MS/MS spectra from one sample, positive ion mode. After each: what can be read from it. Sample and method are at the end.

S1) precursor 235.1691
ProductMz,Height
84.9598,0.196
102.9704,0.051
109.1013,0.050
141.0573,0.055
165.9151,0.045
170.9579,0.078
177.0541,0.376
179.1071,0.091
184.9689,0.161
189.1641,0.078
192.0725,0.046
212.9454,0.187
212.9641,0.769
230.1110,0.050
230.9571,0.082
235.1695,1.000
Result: Ion formula C15H23O2+; adduct and structure open. This scan alone may not settle the call. Some main peaks are unassigned, so the spectrum may be mixed. RT = 6.8 min

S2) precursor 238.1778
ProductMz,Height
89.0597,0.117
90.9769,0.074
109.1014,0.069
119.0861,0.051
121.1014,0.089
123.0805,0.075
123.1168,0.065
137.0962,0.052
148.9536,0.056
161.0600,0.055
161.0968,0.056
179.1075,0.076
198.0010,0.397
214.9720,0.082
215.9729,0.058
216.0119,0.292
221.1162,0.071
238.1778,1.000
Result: Ion formula probably C12H25NNaO2+. This scan alone may not settle the call. RT = 6.8 min

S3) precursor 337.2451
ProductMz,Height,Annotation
97.0284,0.095,C5H5O2+
126.0526,0.418,C4H9NNaO2+
149.0596,0.055,C9H9O2+
151.0756,0.110,C9H11O2+
175.1114,0.064,C12H15O+
212.2012,0.377,C13H26NO+
234.1832,0.462,C13H25NNaO+
235.1327,0.403,
235.1857,0.056,
236.1369,0.053,
279.2410,0.504,C15H32N2NaO+
280.2455,0.070,
291.1118,0.070,
296.1498,0.080,
303.1574,0.068,
314.9261,0.083,
321.1721,0.054,
337.2461,1.000,C17H34N2NaO3+ (precursor)
Result: [M+Na]+ of C17H34N2O3; best candidate, uncertain: 2-[3-(decanoylamino)propyl-dimethylazaniumyl]acetate, CCCCCCCCCC(=O)NCCC[N+](C)(C)CC(=O)[O-]. RT = 7.1 min.
Chance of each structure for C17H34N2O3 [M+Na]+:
- 2-[3-(decanoylamino)propyl-dimethylazaniumyl]acetate, CCCCCCCCCC(=O)NCCC[N+](C)(C)CC(=O)[O-] (68%)
- not listed (32%)

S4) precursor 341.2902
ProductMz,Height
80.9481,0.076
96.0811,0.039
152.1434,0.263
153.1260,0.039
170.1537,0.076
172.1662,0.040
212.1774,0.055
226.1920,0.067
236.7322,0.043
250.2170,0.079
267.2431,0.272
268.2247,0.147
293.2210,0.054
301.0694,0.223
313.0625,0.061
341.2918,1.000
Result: No annotation. RT = 7.2 min

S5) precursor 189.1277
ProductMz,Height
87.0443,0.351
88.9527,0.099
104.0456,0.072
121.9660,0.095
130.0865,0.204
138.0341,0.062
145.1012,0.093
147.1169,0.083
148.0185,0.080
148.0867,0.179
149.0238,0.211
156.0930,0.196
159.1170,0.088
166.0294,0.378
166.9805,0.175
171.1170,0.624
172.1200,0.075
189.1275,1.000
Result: Ion formula probably C13H17O+. RT = 7.2 min

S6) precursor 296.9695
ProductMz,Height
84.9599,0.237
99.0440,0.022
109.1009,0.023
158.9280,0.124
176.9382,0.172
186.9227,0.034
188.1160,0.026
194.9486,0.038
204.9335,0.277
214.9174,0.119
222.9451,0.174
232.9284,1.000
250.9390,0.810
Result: Likely inorganic or metal-containing ion. RT = 7.5 min

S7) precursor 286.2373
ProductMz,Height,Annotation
112.0761,0.045,C6H10NO+
114.0162,0.030,
199.1128,0.030,
200.2012,0.066,C12H26NO+
240.1957,0.126,C14H26NO2+
240.9103,0.120,
271.2136,0.196,
286.2375,1.000,C16H32NO3+ (precursor)
Result: Ion formula probably C16H32NO3+. RT = 7.6 min

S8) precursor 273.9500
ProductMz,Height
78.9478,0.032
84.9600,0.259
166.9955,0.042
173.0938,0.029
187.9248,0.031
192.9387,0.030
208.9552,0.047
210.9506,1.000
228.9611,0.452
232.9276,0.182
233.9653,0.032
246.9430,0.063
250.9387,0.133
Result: Likely inorganic or metal-containing ion. RT = 7.7 min

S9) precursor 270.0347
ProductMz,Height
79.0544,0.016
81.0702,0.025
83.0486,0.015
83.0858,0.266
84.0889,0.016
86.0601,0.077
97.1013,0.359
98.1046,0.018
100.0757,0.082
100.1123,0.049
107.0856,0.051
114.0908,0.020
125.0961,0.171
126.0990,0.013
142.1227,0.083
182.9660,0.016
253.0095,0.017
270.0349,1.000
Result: Tentative formulas, best first: C12H13ClNO2S+ (77% of fragment height). The first would be C12H12ClNO2S as [M+H]+. If C12H13ClNO2S+: fragment formulas: 253.0095 C12H10ClO2S+, 182.9660 C8H4ClOS+, 107.0856 C8H11+, 100.0757 C5H10NO+, 86.0601 C4H8NO+, 83.0858 C6H11+, 83.0486 C5H7O+, 81.0702 C6H9+, 79.0544 C6H7+. RT = 7.8 min

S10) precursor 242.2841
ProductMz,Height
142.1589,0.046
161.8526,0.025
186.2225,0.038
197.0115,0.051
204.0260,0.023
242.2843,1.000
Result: Ion formula C16H36N+; adduct and structure open. RT = 7.8 min

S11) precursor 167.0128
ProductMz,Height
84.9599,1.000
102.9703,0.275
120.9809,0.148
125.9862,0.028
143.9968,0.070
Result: Likely inorganic or metal-containing ion. RT = 7.8 min

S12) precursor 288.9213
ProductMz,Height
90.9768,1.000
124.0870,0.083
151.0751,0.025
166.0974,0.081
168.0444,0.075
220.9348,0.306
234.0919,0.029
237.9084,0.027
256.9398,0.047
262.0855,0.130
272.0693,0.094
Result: Likely inorganic or metal-containing ion. This scan alone may not settle the call. RT = 7.8 min

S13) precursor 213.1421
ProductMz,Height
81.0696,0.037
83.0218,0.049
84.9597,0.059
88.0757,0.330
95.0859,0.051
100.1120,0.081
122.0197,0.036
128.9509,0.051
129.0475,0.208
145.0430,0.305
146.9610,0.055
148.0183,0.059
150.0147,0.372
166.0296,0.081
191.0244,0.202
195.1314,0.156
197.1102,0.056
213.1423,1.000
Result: Losses from the precursor: H2O to 195.1314. RT = 8.0 min

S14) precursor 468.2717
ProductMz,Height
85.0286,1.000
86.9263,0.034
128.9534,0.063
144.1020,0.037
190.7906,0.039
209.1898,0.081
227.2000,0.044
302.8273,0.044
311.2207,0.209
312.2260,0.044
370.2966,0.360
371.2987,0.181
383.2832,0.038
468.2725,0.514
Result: Losses from the precursor: H3PO4 to 370.2966. RT = 8.0 min

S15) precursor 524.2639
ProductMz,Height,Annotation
80.9480,0.015,
90.9768,0.011,
147.1043,0.052,C10H13N+•
148.1125,0.013,
160.1127,0.012,
168.2196,0.010,
198.1270,0.042,C14H16N+
394.2379,0.107,C25H32NO3+
395.2422,0.046,
420.2538,0.256,C27H34NO3+
421.2574,0.092,
436.2487,0.455,C27H34NO4+
437.2520,0.164,
524.2646,1.000,C30H38NO7+ (precursor)
Result: Ion formula probably C30H38NO7+. RT = 8.0 min

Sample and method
Source given for the study: environmental samples
Instrument: Q Exactive
Preparation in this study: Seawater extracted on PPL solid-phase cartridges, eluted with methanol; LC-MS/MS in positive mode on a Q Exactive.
Material: seawater dissolved organic matter
Method: positive mode
Extract: PPL solid-phase extraction
Dataset: Marine DOM Hawaii K-Bay Survey
